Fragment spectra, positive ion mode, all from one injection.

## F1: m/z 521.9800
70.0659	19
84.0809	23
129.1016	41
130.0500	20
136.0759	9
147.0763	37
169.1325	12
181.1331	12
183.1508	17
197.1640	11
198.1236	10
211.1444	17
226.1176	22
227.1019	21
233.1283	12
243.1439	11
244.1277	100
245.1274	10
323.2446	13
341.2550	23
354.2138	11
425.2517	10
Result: Low-mass fragments fit 147.0763 C5H11N2O3+, 130.0500 C5H8NO3+, 84.0809 C5H10N+, 70.0659 C4H8N+. Possible markers: 84.0809 (lysine or pipecolate immonium), 70.0659 (proline immonium). Observed at 217 s.

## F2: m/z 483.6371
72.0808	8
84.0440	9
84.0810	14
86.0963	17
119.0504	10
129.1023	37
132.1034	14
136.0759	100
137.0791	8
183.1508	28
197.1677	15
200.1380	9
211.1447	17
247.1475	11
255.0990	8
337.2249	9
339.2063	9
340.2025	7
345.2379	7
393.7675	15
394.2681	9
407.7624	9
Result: Low-mass fragments fit 86.0963 C5H12N+, 84.0810 C5H10N+, 84.0440 C4H6NO+, 72.0808 C4H10N+. Possible markers: 86.0963 (leucine or isoleucine immonium). Observed at 261 s.

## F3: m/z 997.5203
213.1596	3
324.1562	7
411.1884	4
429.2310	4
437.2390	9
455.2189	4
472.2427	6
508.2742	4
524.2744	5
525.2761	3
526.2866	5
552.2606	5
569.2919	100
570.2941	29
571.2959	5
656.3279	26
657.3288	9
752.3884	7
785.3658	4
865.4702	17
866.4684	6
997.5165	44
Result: Ion formula probably C42H74N10NaO16+. Another ion of the same compound would help confirm this. Observed at 216 s.

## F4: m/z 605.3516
86.0963	38	C5H12N+
159.1123	100	C7H15N2O2+
173.1278	41	C8H17N2O2+
187.1066	94
188.1069	15
201.1236	72	C9H17N2O3+
202.1254	12
219.1320	26
255.1703	9	C13H23N2O3+
282.1831	15
288.1583	11	C17H22NO3+
296.1989	23
300.1911	55	C14H26N3O4+
306.1677	13
328.1870	10	C15H26N3O5+
351.2057	11	C19H29NO5+•
369.2122	48
383.2307	8
387.2223	40
388.2271	8
419.2486	12
482.3000	12	C23H40N5O6+
Result: [M+H]+ of C26H48N6O10; a weak lead is CC(C)CC(NC(=O)C(CO)NC(=O)C(CC(C)C)NC(=O)C(NC(=O)C(N)CO)C(C)C)C(=O)NC(CO)C(=O)O or something close to it. Observed at 227 s.
Possible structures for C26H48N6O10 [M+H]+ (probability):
  CC(C)CC(NC(=O)C(CO)NC(=O)C(CC(C)C)NC(=O)C(NC(=O)C(N)CO)C(C)C)C(=O)NC(CO)C(=O)O 0.18
  something else 0.82

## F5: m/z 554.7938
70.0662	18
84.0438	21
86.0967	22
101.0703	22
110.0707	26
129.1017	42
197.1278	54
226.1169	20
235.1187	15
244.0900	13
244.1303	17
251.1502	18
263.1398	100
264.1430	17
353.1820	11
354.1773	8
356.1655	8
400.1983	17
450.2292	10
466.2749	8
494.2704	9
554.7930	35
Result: Low-mass fragments fit 110.0707 C5H8N3+, 101.0703 C4H9N2O+, 86.0967 C5H12N+, 84.0438 C4H6NO+. Possible markers: 110.0707 (histidine immonium), 86.0967 (leucine or isoleucine immonium), 84.0438 (glutamate or glutamine fragment). Observed at 240 s.

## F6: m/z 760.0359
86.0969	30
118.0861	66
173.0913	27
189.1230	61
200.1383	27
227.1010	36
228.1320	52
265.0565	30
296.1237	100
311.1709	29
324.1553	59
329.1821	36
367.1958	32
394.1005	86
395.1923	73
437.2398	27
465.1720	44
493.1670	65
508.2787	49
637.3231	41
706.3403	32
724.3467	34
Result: Low-mass fragments fit 118.0861 C5H12NO2+, 86.0969 C5H12N+. Possible markers: 86.0969 (leucine or isoleucine immonium). Observed at 253 s.

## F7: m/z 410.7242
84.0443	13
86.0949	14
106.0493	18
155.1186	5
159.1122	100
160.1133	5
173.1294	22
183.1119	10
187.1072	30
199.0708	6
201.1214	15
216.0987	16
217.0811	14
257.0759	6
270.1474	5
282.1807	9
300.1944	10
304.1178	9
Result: Low-mass fragments fit 106.0493 C3H8NO3+, 84.0443 C4H6NO+. Observed at 221 s.

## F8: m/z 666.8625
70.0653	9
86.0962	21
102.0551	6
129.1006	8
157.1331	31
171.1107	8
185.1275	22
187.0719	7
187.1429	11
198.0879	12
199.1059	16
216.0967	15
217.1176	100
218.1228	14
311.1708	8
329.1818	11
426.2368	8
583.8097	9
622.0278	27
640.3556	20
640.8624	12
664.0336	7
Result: Low-mass fragments fit 102.0551 C4H8NO2+, 86.0962 C5H12N+, 70.0653 C4H8N+. Possible markers: 86.0962 (leucine or isoleucine immonium). Observed at 225 s.

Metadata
Source given for the study: food metagenome
MS platform: maXis
Sample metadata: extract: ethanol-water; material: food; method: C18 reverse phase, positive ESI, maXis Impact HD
Dataset: GFOP - Food - Plate1-26;28
